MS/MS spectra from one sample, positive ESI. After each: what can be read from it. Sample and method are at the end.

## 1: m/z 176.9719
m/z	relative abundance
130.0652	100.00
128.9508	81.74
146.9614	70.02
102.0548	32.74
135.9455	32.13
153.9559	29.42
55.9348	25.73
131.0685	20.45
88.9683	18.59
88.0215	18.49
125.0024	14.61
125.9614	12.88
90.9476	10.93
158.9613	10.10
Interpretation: Likely inorganic or metal-containing ion. Estimated probability 0.80. tR 2.5 min.

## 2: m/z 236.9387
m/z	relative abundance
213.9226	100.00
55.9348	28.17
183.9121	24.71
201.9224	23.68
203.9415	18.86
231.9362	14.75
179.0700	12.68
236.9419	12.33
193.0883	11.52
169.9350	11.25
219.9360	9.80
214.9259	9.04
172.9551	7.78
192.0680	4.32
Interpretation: Likely inorganic or metal-containing ion. Estimated probability 0.80. tR 2.5 min.

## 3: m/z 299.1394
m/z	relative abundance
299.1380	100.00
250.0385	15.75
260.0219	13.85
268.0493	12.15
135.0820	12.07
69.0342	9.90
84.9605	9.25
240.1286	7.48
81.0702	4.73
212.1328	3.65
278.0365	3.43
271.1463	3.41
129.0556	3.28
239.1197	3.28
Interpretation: Likely metal adduct ion. Estimated probability 0.56. tR 2.6 min.

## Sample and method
Species: Homo sapiens
Acquired on: Q Exactive
Preparation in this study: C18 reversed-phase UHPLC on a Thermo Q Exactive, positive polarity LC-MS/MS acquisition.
Material: blood plasma
Method: C18 RP-UHPLC, positive mode, Q Exactive
Study: ONR HumanStudy
MassIVE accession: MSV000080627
